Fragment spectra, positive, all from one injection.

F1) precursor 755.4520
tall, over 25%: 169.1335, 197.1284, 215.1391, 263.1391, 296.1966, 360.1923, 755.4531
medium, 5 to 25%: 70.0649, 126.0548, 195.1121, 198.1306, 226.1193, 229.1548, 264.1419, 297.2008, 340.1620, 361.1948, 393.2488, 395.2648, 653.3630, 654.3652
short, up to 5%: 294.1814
Likely formula C39H59N7O8 ([M+H]+, ion C39H60N7O8+). What was isolated is the M+1 isotope of that ion. Observed at 365 s.

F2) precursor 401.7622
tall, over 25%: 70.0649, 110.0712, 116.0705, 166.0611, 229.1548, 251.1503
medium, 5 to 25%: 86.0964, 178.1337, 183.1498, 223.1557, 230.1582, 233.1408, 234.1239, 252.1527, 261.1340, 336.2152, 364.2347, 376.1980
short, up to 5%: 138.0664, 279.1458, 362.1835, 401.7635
Fragments with one fitting formula: 116.0705 C5H10NO2+, 86.0964 C5H12N+, 70.0649 C4H8N+. Often a marker: 86.0964 (leucine or isoleucine immonium), 70.0649 (proline immonium); isomers are possible. No confident formula. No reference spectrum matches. Observed at 409 s.

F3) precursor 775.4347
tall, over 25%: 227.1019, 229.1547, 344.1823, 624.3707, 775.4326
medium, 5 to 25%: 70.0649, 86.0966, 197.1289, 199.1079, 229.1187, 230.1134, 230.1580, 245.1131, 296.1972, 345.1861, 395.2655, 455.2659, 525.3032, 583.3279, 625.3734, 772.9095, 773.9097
Best ion formula, uncertain: C40H60N6NaO8+. Another ion of the same compound would help confirm this. Observed at 433 s.
Annotated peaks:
- m/z 70.0649 C4H8N+
- m/z 86.0966 C5H12N+
- m/z 775.4326 C40H60N6NaO8+ (precursor)

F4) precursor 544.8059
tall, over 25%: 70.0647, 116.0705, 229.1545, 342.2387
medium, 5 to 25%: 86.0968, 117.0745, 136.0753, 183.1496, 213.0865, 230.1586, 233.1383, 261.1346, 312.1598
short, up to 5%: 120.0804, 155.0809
Fragments with one fitting formula: 116.0705 C5H10NO2+, 86.0968 C5H12N+, 70.0647 C4H8N+. Often a marker: 70.0647 (proline immonium); isomers are possible. No confident formula. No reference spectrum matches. Observed at 495 s.

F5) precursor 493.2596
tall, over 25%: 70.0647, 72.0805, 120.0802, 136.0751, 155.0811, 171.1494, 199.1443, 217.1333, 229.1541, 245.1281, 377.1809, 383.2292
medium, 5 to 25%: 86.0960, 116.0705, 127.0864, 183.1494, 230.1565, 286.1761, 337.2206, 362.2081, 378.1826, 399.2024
Fragments with one fitting formula: 171.1494 C9H19N2O+, 116.0705 C5H10NO2+, 86.0960 C5H12N+, 72.0805 C4H10N+, 70.0647 C4H8N+. Often a marker: 86.0960 (leucine or isoleucine immonium), 70.0647 (proline immonium); isomers are possible. No confident formula. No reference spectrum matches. Observed at 407 s.

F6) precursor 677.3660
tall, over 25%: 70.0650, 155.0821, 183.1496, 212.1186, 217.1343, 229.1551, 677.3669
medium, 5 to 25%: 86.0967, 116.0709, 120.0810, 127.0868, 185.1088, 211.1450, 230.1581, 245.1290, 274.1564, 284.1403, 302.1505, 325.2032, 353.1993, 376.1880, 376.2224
Likely formula C36H48N6O7 ([M+H]+, ion C36H49N6O7+). Observed at 415 s.
Annotated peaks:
- m/z 70.0650 C4H8N+
- m/z 86.0967 C5H12N+
- m/z 116.0709 C5H10NO2+
- m/z 127.0868 C6H11N2O+
- m/z 155.0821 C7H11N2O2+
- m/z 212.1186 C13H14N3+
- m/z 217.1343 C13H17N2O+
- m/z 229.1551 C11H21N2O3+
- m/z 245.1290 C14H17N2O2+
- m/z 353.1993 C25H25N2+
- m/z 376.2224 C20H30N3O4+
- m/z 677.3669 C36H49N6O7+ (precursor)

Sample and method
Sample origin: Burkholderia
Mass spectrometer: impact
Strain: Burkholderia cenocepacia K56-2
Medium: LB
Extract: solid-phase extraction
Time: 24 h
Data set: Burkholderia trimethoprim LB
